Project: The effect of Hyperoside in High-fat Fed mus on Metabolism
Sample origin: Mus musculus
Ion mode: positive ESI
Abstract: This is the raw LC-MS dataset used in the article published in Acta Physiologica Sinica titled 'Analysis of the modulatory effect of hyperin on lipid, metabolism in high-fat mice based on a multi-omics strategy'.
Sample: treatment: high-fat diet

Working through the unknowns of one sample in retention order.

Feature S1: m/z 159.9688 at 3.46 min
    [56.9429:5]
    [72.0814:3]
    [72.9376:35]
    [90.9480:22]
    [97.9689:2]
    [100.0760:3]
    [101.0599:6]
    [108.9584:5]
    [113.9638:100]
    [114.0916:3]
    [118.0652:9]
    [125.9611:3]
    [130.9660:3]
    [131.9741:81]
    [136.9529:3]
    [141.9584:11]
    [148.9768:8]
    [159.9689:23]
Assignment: Reads as inorganic or metal-containing ion.

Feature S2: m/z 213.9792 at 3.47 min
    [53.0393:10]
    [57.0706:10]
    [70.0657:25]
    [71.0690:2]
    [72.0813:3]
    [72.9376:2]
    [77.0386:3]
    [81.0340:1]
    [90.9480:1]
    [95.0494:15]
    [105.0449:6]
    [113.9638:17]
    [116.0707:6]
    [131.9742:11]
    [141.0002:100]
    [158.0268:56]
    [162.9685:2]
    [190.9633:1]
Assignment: No annotation.

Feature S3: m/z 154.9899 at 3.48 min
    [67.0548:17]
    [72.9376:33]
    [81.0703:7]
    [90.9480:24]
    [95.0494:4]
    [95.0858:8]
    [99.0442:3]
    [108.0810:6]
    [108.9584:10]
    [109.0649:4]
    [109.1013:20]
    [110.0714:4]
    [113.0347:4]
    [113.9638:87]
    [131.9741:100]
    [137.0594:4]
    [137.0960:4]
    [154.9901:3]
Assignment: Reads as inorganic or metal-containing ion.

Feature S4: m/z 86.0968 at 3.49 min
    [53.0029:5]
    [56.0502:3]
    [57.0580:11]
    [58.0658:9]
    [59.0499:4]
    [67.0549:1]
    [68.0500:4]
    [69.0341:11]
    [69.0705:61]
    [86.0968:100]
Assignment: Mass differences fit NH3 to 69.0705, C2H4 to 58.0658.

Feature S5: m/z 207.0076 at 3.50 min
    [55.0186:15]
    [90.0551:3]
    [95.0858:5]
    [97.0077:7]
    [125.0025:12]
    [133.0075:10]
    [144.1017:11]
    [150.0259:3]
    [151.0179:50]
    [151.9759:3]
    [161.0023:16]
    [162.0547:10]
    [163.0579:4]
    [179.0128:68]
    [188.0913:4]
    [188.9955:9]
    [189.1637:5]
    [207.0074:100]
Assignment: Mass differences fit CO to 179.0128, CH2O2 to 161.0023, C2H2O3 to 133.0075.

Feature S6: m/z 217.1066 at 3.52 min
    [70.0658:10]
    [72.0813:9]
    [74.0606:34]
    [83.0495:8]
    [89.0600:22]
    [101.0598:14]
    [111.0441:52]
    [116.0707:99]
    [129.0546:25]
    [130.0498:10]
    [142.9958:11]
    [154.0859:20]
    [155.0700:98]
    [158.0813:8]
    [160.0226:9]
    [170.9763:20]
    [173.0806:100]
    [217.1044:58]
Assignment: Small ions: 173.0806 C8H13O4+, 158.0813 C7H12NO3+, 155.0700 C8H11O3+, 154.0859 C8H12NO2+, 129.0546 C6H9O3+, 111.0441 C6H7O2+, 101.0598 C5H9O2+, 89.0600 C4H9O2+, 83.0495 C5H7O+.

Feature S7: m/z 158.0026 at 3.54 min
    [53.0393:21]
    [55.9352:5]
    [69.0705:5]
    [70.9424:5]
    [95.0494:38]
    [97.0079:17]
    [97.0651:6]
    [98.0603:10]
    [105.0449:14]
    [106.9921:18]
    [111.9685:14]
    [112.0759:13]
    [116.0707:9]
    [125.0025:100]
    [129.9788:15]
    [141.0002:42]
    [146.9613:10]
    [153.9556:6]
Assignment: No annotation.

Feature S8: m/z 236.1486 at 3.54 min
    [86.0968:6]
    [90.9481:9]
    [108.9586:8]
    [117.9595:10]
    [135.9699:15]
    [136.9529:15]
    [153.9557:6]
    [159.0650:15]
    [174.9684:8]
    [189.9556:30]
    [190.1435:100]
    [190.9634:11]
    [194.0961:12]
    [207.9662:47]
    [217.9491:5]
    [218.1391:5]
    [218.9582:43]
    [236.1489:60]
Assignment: Likely formula C10H21NO5 ([M+H]+, ion C10H22NO5+).

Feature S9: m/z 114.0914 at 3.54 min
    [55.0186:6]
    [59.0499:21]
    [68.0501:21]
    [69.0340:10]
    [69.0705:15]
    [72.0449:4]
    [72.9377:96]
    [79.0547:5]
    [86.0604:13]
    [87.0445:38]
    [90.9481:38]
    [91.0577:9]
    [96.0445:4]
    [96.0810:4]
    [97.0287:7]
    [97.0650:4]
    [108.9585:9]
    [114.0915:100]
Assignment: Likely formula C6H11NO ([M+H]+, ion C6H12NO+).

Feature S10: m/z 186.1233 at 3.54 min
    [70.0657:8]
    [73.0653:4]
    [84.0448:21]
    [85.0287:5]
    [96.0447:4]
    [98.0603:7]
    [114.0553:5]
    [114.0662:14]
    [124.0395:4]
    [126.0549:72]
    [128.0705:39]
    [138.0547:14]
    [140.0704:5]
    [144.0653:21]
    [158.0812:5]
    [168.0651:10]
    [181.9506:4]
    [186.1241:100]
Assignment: Tentative composition C8H16N3O2+.
Peak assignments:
  186.1241 C8H16N3O2+ (precursor)
  140.0704 C7H10NO2+ (loss of CH6N2)
  128.0705 C6H10NO2+ (loss of C2H6N2)
  126.0549 C6H8NO2+ (loss of C2H8N2)
  114.0662 C4H8N3O+ (loss of C4H8O)
  114.0553 C5H8NO2+ (loss of C3H8N2)
  98.0603 C5H8NO+ (loss of C3H8N2O)
  96.0447 C5H6NO+ (loss of C3H10N2O)
  85.0287 C4H5O2+
  84.0448 C4H6NO+
  73.0653 C4H9O+
  70.0657 C4H8N+

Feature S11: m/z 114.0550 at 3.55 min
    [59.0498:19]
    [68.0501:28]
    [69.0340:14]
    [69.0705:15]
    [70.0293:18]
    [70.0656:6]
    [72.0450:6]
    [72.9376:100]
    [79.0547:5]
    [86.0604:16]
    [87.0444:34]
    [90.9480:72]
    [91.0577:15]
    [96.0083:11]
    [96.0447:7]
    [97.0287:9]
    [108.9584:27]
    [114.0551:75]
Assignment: Tentative composition C5H8NO2+.

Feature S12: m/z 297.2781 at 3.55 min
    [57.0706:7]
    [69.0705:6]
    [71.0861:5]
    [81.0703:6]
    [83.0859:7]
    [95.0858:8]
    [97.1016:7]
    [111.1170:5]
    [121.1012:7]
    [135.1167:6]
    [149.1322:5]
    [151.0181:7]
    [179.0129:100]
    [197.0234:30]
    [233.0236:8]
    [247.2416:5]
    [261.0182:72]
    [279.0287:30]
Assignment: Tentative composition C19H37O2+. Much of the strong signal is not assigned to this ion.

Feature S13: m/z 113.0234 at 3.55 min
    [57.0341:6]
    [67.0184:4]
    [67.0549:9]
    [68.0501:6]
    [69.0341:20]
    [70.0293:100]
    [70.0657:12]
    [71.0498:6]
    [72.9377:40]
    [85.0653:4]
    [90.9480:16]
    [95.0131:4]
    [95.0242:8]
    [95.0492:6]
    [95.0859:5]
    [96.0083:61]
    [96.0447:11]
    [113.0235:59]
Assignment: Mass differences fit CO2 to 69.0341.

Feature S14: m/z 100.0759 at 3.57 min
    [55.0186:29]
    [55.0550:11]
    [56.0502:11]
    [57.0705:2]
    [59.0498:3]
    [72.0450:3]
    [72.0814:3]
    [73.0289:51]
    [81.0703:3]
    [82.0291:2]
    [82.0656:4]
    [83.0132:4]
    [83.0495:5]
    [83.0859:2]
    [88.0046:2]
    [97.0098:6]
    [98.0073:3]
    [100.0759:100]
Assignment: The ion is C5H10NO+.

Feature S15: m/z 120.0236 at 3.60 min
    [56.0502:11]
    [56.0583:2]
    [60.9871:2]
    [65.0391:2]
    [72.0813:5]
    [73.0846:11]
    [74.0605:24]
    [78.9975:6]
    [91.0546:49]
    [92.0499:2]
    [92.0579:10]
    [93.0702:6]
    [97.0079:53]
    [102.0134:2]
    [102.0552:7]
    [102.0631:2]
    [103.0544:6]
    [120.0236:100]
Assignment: Unassigned.

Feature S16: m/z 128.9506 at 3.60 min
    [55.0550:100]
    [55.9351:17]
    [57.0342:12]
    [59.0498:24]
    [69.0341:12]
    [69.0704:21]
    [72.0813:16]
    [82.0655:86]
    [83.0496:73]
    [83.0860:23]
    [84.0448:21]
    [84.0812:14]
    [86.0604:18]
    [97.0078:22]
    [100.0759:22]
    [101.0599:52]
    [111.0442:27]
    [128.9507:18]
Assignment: No confident match or formula.

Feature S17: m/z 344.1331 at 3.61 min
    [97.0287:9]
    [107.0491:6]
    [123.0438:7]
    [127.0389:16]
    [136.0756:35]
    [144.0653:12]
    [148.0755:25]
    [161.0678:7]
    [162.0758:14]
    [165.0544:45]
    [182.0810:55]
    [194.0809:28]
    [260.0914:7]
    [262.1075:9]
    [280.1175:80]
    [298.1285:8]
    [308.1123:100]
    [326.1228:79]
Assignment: Likely N-Fructosyl tyrosine, O=C(O)C(Cc1ccc(O)cc1)NCC1(O)OC(CO)C(O)C1O or a close isomer (C15H21NO8, [M+H]+). Class: Carboxylic acids and derivatives.
Peak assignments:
  326.1228 C15H20NO7+ (loss of H2O)
  308.1123 C15H18NO6+ (loss of 2 H2O)
  298.1285 C14H20NO6+ (loss of CH2O2)
  280.1175 C14H18NO5+ (loss of CH2O2 + H2O)
  262.1075 C14H16NO4+ (loss of CH6O4)
  260.0914 C14H14NO4+ (loss of CH8O4)
  194.0809 C10H12NO3+
  182.0810 C9H12NO3+
  165.0544 C9H9O3+
  162.0758 C6H12NO4+
  148.0755 C9H10NO+
  144.0653 C6H10NO3+
  136.0756 C8H10NO+
  127.0389 C6H7O3+
  123.0438 C7H7O2+
  107.0491 C7H7O+
  97.0287 C5H5O2+
Candidates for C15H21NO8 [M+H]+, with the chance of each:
  N-(1-deoxy-fructopyranos-1-yl)-tyrosine betaine, O=C(O)C(Cc1ccc(O)cc1)NCC1(O)OCC(O)C(O)C1O (18%)
  N-Fructosyl tyrosine, O=C(O)C(Cc1ccc(O)cc1)NCC1(O)OC(CO)C(O)C1O (17%)
  O=C(O)C(Cc1ccc(O)cc1)NCC(=O)C(O)C(O)C(O)CO (3%)
  something else (62%)

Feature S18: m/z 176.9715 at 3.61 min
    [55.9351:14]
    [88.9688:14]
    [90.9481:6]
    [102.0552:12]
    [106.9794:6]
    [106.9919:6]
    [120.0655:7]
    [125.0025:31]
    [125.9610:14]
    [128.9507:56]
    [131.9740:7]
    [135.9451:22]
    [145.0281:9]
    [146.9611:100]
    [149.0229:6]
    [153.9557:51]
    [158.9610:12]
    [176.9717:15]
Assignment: Reads as inorganic or metal-containing ion.

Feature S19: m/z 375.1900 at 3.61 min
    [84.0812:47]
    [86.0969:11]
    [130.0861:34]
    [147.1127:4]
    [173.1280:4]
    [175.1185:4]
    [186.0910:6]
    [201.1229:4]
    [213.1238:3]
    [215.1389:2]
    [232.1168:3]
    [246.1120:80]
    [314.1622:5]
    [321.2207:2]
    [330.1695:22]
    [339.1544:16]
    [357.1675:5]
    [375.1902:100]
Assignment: Tentative composition C20H27N2O5+.
Peak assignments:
  375.1902 C20H27N2O5+ (precursor)
  330.1695 C19H24NO4+ (loss of CH3NO)
  246.1120 C14H16NO3+
  232.1168 C10H18NO5+
  213.1238 C10H17N2O3+
  201.1229 C9H17N2O3+
  186.0910 C12H12NO+
  173.1280 C8H17N2O2+
  147.1127 C6H15N2O2+
  130.0861 C6H12NO2+
  86.0969 C5H12N+
  84.0812 C5H10N+

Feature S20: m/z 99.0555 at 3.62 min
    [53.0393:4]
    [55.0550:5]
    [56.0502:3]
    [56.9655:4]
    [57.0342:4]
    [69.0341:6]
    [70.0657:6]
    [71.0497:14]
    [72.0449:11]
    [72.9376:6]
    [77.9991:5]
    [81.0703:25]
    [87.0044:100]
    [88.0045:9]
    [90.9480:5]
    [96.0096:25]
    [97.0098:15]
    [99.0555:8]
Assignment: Mass differences fit HCN to 72.0449.

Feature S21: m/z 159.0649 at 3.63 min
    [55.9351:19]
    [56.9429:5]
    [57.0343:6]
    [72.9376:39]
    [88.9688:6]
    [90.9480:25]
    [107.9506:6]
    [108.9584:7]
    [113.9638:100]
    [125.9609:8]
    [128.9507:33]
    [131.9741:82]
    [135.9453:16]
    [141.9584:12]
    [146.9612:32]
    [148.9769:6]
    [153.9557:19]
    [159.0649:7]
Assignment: Tentative composition C7H11O4+. This spectrum alone may not be enough to confirm it. Much of the strong signal is not assigned to this ion.

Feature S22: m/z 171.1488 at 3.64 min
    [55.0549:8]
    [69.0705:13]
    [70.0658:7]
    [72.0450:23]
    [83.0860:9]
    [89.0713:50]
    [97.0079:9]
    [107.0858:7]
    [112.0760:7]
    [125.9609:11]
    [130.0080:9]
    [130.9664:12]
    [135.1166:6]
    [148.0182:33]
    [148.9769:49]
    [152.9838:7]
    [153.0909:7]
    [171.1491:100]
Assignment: [M+H]+ of C9H18N2O; a weak lead is 3-Cyclohexyl-1,1-dimethylurea, CN(C)C(=O)NC1CCCCC1 or something close to it.

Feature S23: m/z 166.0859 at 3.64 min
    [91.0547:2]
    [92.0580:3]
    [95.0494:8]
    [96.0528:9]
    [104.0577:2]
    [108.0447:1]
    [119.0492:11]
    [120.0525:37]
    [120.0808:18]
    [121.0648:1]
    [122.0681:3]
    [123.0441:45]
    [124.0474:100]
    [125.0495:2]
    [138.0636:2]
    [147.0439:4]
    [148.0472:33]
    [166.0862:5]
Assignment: The ion is C9H12NO2+. Much of the strong signal is not assigned to this ion.

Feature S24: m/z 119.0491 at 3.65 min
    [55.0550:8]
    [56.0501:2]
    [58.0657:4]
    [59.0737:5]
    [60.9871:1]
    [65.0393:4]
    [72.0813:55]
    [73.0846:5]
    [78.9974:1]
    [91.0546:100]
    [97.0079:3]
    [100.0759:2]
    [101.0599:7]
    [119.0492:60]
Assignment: Tentative composition C8H7O+.
Peak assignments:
  119.0492 C8H7O+ (precursor)
  91.0546 C7H7+ (loss of CO)
  65.0393 C5H5+ (loss of C3H2O)
Candidates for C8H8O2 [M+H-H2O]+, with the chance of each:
  Phenylacetic acid, O=C(O)Cc1ccccc1 (30%)
  something else (70%)

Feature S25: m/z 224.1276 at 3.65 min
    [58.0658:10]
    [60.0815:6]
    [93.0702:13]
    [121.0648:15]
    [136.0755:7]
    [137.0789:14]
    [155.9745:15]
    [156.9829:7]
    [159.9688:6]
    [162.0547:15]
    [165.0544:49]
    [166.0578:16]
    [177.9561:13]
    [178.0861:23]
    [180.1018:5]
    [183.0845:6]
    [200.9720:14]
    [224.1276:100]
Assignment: Tentative composition C12H18NO3+.
Peak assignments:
  224.1276 C12H18NO3+ (precursor)
  180.1018 C10H14NO2+ (loss of C2H4O)
  178.0861 C10H12NO2+ (loss of C2H6O)
  165.0544 C9H9O3+ (loss of C3H9N)
  162.0547 C9H8NO2+ (loss of C3H10O)
  136.0755 C8H10NO+ (loss of C4H8O2)
  121.0648 C8H9O+
  93.0702 C7H9+
  60.0815 C3H10N+
  58.0658 C3H8N+
